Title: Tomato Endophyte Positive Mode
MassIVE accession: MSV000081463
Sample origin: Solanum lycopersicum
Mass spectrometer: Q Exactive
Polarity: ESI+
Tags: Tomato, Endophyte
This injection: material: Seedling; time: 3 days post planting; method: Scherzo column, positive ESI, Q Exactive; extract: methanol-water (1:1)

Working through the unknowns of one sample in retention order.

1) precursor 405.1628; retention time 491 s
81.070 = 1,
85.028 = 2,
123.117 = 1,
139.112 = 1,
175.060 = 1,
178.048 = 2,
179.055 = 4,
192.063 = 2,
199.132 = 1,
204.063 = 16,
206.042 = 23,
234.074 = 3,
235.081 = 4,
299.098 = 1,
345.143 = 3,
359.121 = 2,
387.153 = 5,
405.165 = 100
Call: Losses from the precursor: H2O to 387.153, C2H6O to 359.121, C2H4O2 to 345.143. Candidate ion formulas, none certain: C18H26N2NaO7+ (score 0.83, explains 100%). The first would be C18H26N2O7 as [M+Na]+. Under C18H26N2NaO7+: fragments: 387.153 C18H24N2NaO6+, 359.121 C16H20N2NaO6+, 235.081 C9H15O7+, 234.074 C10H13NNaO4+, 206.042 C8H9NNaO4+, 204.063 C9H11NNaO3+, 199.132 C11H19O3+, 192.063 C8H11NNaO3+, 179.055 C6H11O6+, 178.048 C7H9NNaO3+, 175.060 C7H11O5+, 123.117 C9H15+, 85.028 C4H5O2+. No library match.

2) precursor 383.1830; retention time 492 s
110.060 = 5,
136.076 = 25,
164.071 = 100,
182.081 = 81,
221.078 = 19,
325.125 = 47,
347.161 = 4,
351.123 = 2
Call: Ion formula probably C16H32O8P+. This ion alone may not settle the call. Much of the strong signal is not assigned to this ion.

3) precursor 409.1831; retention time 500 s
185.042 = 3 C6H10NaO5+,
246.049 = 2,
247.058 = 13 C11H12NaO5+ loss of C8H18O3,
247.131 = 1 C13H20NaO3+ loss of C6H10O5,
261.108 = 1,
262.111 = 2,
409.183 = 100 C19H30NaO8+ precursor
Call: Ion formula probably C19H30NaO8+.

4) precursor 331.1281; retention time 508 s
108.081 = 5 C7H10N+,
110.096 = 4,
120.044 = 6 C7H6NO+,
120.081 = 2,
138.091 = 6 C8H12NO+ loss of C9H7NO4,
152.071 = 10 C8H10NO2+ loss of C9H9NO3,
162.055 = 100 C9H8NO2+ loss of C8H11NO3,
164.071 = 5 C9H10NO2+ loss of C8H9NO3,
182.081 = 16 C9H12NO3+ loss of C8H7NO2,
198.112 = 3,
217.126 = 2,
242.057 = 5,
270.052 = 3,
271.108 = 4 C15H15N2O3+ loss of C2H4O2,
287.054 = 6,
299.055 = 3,
313.118 = 8 C17H17N2O4+ loss of H2O,
315.049 = 10
Call: Likely formula C17H18N2O5 ([M+H]+, ion C17H19N2O5+).

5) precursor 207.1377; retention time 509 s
91.054 = 58 C7H7+ loss of C6H12O2,
95.085 = 27 C7H11+ loss of C6H8O2,
105.070 = 42 C8H9+ loss of C5H10O2,
107.085 = 33 C8H11+ loss of C5H8O2,
109.065 = 24 C7H9O+ loss of C6H10O,
119.049 = 62 C8H7O+ loss of C5H12O,
119.085 = 49 C9H11+ loss of C4H8O2,
121.101 = 25 C9H13+ loss of C4H6O2,
123.044 = 29 C7H7O2+ loss of C6H12,
123.080 = 29 C8H11O+ loss of C5H8O,
133.101 = 36 C10H13+ loss of C3H6O2,
147.044 = 58,
147.117 = 45 C11H15+ loss of C2H4O2,
149.096 = 33 C10H13O+ loss of C3H6O,
161.132 = 43 C12H17+ loss of CH2O2,
175.039 = 64,
189.127 = 44 C13H17O+ loss of H2O,
207.138 = 100 C13H19O2+ precursor
Call: Ion formula C13H19O2+; adduct and structure open.
Chance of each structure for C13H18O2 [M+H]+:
3,5,5-trimethyl-4-[(E)-3-oxobut-1-enyl]cyclohex-2-en-1-one, CC(=O)C=CC1C(C)=CC(=O)CC1(C)C 0.08
4-Oxo-b-ionone, CC(=O)C=CC1=C(C)C(=O)CCC1(C)C 0.03
something else 0.89

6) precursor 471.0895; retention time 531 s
81.070 = 2 C6H9+,
83.049 = 1 C5H7O+,
85.028 = 2 C4H5O2+,
85.065 = 1,
97.028 = 1 C5H5O2+,
105.070 = 1,
137.023 = 1 C7H5O3+,
137.096 = 1,
147.044 = 1 C9H7O2+,
163.039 = 2 C9H7O3+,
164.070 = 1,
165.091 = 1 C10H13O2+,
177.054 = 1,
185.042 = 10 C6H10NaO5+,
273.185 = 1,
308.029 = 10 C15H9NaO6+•,
309.036 = 17 C15H10NaO6+ loss of C6H10O5,
471.090 = 100 C21H20NaO11+ precursor
Call: Likely Kaempferol-3-O-glucoside, O=c1c(OC2OC(CO)C(O)C(O)C2O)c(-c2ccc(O)cc2)oc2cc(O)cc(O)c12 or a close isomer (C21H20O11, [M+Na]+). Likely class: Flavonoids.
Chance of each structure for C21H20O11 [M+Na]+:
Kaempferol-3-O-glucoside, O=c1c(OC2OC(CO)C(O)C(O)C2O)c(-c2ccc(O)cc2)oc2cc(O)cc(O)c12 0.78
kaempferol 3-O-glucofuranoside, O=c1c(OC2OC(C(O)CO)C(O)C2O)c(-c2ccc(O)cc2)oc2cc(O)cc(O)c12 0.04
something else 0.18

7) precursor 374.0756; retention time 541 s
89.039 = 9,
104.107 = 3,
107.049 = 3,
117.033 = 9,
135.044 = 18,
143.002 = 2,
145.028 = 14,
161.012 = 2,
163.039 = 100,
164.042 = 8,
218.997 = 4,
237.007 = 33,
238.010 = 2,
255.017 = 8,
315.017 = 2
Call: By mass alone: 89.039 C7H5+. No formula scored well. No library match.

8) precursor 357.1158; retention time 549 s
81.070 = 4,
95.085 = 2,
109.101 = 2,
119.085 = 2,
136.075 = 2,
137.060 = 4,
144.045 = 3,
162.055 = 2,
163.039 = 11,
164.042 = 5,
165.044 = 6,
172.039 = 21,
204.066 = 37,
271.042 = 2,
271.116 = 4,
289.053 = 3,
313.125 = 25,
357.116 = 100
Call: Likely formula C14H22O9 ([M+Na]+, ion C14H22NaO9+).

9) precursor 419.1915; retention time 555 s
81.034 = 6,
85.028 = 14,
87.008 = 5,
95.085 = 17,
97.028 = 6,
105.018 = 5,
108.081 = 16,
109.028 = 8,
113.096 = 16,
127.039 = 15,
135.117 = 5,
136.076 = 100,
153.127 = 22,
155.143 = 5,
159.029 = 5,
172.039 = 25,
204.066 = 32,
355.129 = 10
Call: Ion formula C19H31O10+; adduct and structure open. A better scan would help confirm this. Much of the strong signal is not assigned to this ion.

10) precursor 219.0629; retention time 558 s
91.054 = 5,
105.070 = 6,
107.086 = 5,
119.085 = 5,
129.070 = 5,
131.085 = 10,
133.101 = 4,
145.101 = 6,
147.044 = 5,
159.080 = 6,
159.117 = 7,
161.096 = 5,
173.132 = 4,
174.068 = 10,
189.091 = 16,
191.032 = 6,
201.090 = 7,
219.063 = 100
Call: Ion formula C10H12NaO4+; adduct and structure open. This ion alone may not settle the call.

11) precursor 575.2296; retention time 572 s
81.034 = 6 C5H5O+,
81.070 = 6 C6H9+,
85.029 = 7 C4H5O2+,
85.065 = 3 C5H9O+,
93.070 = 6 C7H9+,
95.085 = 4 C7H11+,
97.029 = 6 C5H5O2+,
107.086 = 4 C8H11+,
127.039 = 3 C6H7O3+,
133.101 = 3 C10H13+,
212.164 = 6,
244.154 = 5,
269.100 = 8 C11H18NaO6+,
269.174 = 3 C15H25O4+,
287.109 = 7 C11H20NaO7+,
329.121 = 13 C13H22NaO8+,
539.246 = 15,
575.228 = 100 C24H40NaO14+ precursor
Call: Ion formula probably C24H40NaO14+.

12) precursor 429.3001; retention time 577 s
81.070 = 30 C6H9+,
93.070 = 23 C7H9+,
105.070 = 24 C8H9+,
107.086 = 27 C8H11+,
119.086 = 21 C9H11+,
121.101 = 27 C9H13+,
133.101 = 27 C10H13+,
139.112 = 58 C9H15O+,
145.101 = 29 C11H13+,
147.117 = 27 C11H15+,
157.101 = 45 C12H13+,
159.117 = 31 C12H15+,
253.195 = 55 C19H25+ loss of C8H16O4,
271.205 = 100 C19H27O+ loss of C8H14O3,
289.052 = 26,
385.183 = 29,
411.289 = 29 C27H39O3+ loss of H2O,
429.298 = 32 C27H41O4+ precursor
Call: Likely formula C27H40O4 ([M+H]+, ion C27H41O4+). Likely class: Steroids and steroid derivatives.
Chance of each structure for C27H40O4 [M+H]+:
C=C1COC2(OC3CC4C5CC=C6CC(O)CCC6(C)C5CCC4(C)C3C2C)C(O)C1 (in silico) 0.06
CC1COC2(OC3CC4C5CC(O)C6CC=CCC6(C)C5CCC4(C)C3C2C)C(=O)C1 0.04
something else 0.90

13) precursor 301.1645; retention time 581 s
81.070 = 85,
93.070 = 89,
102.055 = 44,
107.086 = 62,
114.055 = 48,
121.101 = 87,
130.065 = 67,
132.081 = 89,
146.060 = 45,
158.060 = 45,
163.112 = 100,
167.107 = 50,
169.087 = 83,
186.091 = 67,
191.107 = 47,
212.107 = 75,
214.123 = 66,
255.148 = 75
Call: Losses from the precursor: C6H12O6 to 121.101. By mass alone: 163.112 C11H15O+, 132.081 C9H10N+, 130.065 C9H8N+, 121.101 C9H13+, 114.055 C5H8NO2+, 107.086 C8H11+, 102.055 C4H8NO2+, 93.070 C7H9+, 81.070 C6H9+. No formula scored well. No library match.

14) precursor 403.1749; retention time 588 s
79.054 = 5 C6H7+,
81.070 = 7 C6H9+,
91.054 = 4 C7H7+,
105.070 = 5 C8H9+,
107.049 = 5 C7H7O+,
107.085 = 21 C8H11+,
109.028 = 11 C6H5O2+,
109.101 = 6 C8H13+,
121.101 = 9 C9H13+,
127.039 = 18 C6H7O3+,
133.101 = 100 C10H13+,
135.080 = 7 C9H11O+,
137.096 = 51 C9H13O+,
149.132 = 10 C11H17+,
173.132 = 6 C13H17+,
191.143 = 56 C13H19O+,
213.039 = 8 C9H9O6+ loss of C13H18O,
331.209 = 9
Call: Likely formula C22H26O7 ([M+H]+, ion C22H27O7+).

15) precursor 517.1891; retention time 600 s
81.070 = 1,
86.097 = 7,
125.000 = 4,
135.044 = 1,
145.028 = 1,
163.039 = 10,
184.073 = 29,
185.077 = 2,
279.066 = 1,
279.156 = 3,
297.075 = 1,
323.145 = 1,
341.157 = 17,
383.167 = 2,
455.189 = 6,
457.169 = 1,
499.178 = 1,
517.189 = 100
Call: Losses from the precursor: C6H8O6 to 341.157. By mass alone: 86.097 C5H12N+. No formula scored well. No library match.

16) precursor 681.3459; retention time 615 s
73.029 = 2 C3H5O2+,
79.054 = 3 C6H7+,
81.034 = 3 C5H5O+,
81.070 = 4 C6H9+,
85.028 = 5 C4H5O2+,
91.039 = 2 C3H7O3+,
91.054 = 2 C7H7+,
93.070 = 4 C7H9+,
97.028 = 4 C5H5O2+,
101.023 = 2 C4H5O3+,
107.085 = 2 C8H11+,
121.101 = 2 C9H13+,
133.101 = 2 C10H13+,
149.132 = 3 C11H17+,
243.084 = 2 C9H16NaO6+,
453.210 = 12,
469.204 = 11 C21H34NaO10+,
681.345 = 100 C33H54NaO13+ precursor
Call: Likely formula C33H54O13 ([M+Na]+, ion C33H54NaO13+).

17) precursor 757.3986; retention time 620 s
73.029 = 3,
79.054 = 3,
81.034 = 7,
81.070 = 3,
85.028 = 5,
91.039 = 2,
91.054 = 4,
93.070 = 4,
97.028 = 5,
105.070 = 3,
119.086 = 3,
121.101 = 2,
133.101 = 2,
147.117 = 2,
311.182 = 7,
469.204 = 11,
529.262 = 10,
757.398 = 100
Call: By mass alone: 147.117 C11H15+, 133.101 C10H13+, 121.101 C9H13+, 119.086 C9H11+, 105.070 C8H9+, 97.028 C5H5O2+, 93.070 C7H9+, 91.054 C7H7+, 91.039 C3H7O3+, 85.028 C4H5O2+, 81.070 C6H9+, 81.034 C5H5O+, 79.054 C6H7+, 73.029 C3H5O2+. Candidate ion formulas, none certain: C36H62NaO15+ (score 0.19, explains 100%). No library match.

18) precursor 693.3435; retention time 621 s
73.029 = 2 C3H5O2+,
79.054 = 5 C6H7+,
81.034 = 5 C5H5O+,
81.070 = 6 C6H9+,
85.028 = 6 C4H5O2+,
91.054 = 6 C7H7+,
93.070 = 6 C7H9+,
95.049 = 3 C6H7O+,
95.086 = 3 C7H11+,
97.028 = 4 C5H5O2+,
105.070 = 5 C8H9+,
107.085 = 2 C8H11+,
119.085 = 4 C9H11+,
133.101 = 2 C10H13+,
147.117 = 4 C11H15+,
465.210 = 12,
469.204 = 10 C21H34NaO10+,
693.346 = 100 C34H54NaO13+ precursor
Call: Likely formula C34H54O13 ([M+Na]+, ion C34H54NaO13+).

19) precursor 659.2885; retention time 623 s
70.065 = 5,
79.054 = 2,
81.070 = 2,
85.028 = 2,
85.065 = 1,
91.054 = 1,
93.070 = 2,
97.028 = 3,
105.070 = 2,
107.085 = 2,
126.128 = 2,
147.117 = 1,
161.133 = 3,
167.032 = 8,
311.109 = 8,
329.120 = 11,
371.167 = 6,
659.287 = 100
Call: By mass alone: 161.133 C12H17+, 147.117 C11H15+, 126.128 C8H16N+, 107.085 C8H11+, 105.070 C8H9+, 97.028 C5H5O2+, 93.070 C7H9+, 91.054 C7H7+, 85.065 C5H9O+, 85.028 C4H5O2+, 81.070 C6H9+, 79.054 C6H7+, 70.065 C4H8N+. No formula scored well. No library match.

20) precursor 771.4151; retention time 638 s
73.029 = 2 C3H5O2+,
79.055 = 3 C6H7+,
81.034 = 6 C5H5O+,
81.070 = 4 C6H9+,
85.028 = 7 C4H5O2+,
91.039 = 3 C3H7O3+,
91.054 = 4 C7H7+,
93.070 = 3 C7H9+,
97.028 = 5 C5H5O2+,
105.070 = 3 C8H9+,
121.101 = 4 C9H13+,
157.101 = 3 C12H13+,
193.123 = 3 C12H17O2+,
243.083 = 3,
325.198 = 7,
469.205 = 10 C23H33O10+,
543.277 = 12,
771.414 = 100 C39H63O15+ precursor
Call: Ion formula probably C39H63O15+.

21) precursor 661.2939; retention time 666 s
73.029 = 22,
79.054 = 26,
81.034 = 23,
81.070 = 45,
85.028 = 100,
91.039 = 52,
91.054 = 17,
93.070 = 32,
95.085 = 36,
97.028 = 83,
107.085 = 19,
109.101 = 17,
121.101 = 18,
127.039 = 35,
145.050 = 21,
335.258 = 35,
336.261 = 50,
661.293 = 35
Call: By mass alone: 127.039 C6H7O3+, 121.101 C9H13+, 109.101 C8H13+, 107.085 C8H11+, 97.028 C5H5O2+, 95.085 C7H11+, 93.070 C7H9+, 91.054 C7H7+, 91.039 C3H7O3+, 85.028 C4H5O2+, 81.070 C6H9+, 81.034 C5H5O+, 79.054 C6H7+, 73.029 C3H5O2+. No formula scored well. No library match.

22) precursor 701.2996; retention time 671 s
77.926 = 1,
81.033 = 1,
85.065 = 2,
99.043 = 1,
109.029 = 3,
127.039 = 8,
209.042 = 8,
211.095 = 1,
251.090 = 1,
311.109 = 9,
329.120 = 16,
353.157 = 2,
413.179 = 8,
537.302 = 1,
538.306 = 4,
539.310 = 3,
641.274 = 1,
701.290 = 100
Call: By mass alone: 127.039 C6H7O3+, 109.029 C6H5O2+, 85.065 C5H9O+, 81.033 C5H5O+. No formula scored well. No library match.

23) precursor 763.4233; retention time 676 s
73.029 = 3 C3H5O2+,
79.054 = 4 C6H7+,
81.034 = 4 C5H5O+,
81.070 = 3 C6H9+,
85.029 = 5 C4H5O2+,
91.039 = 3 C3H7O3+,
91.054 = 4 C7H7+,
93.070 = 5 C7H9+,
97.028 = 4 C5H5O2+,
105.070 = 4 C8H9+,
107.085 = 3 C8H11+,
119.085 = 3 C9H11+,
121.101 = 3 C9H13+,
133.101 = 3 C10H13+,
243.084 = 4 C9H16NaO6+,
469.204 = 11 C21H34NaO10+,
535.288 = 12,
763.424 = 100 C39H64NaO13+ precursor
Call: Ion formula probably C39H64NaO13+.

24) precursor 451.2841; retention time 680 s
81.070 = 27 C6H9+,
93.070 = 33 C7H9+,
97.065 = 41 C6H9O+,
105.070 = 36 C8H9+,
107.085 = 31 C8H11+,
109.065 = 100 C7H9O+,
119.086 = 33 C9H11+,
131.086 = 22 C10H11+,
145.101 = 28 C11H13+,
157.101 = 30 C12H13+,
163.039 = 60 C9H7O3+,
163.112 = 28 C11H15O+,
193.086 = 24 C11H13O3+,
215.143 = 32 C15H19O+,
231.137 = 25 C15H19O2+,
249.148 = 26 C15H21O3+,
259.096 = 73 C15H15O4+ loss of C14H24,
451.283 = 50 C29H39O4+ precursor
Call: Ion formula probably C29H39O4+.

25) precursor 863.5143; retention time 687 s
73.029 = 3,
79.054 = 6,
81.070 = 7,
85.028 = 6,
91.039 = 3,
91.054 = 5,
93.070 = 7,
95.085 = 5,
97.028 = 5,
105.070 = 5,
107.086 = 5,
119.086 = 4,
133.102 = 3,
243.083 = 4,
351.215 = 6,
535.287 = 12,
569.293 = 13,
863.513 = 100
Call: By mass alone: 133.102 C10H13+, 119.086 C9H11+, 107.086 C8H11+, 105.070 C8H9+, 97.028 C5H5O2+, 95.085 C7H11+, 93.070 C7H9+, 91.054 C7H7+, 91.039 C3H7O3+, 85.028 C4H5O2+, 81.070 C6H9+, 79.054 C6H7+, 73.029 C3H5O2+. No formula scored well. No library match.
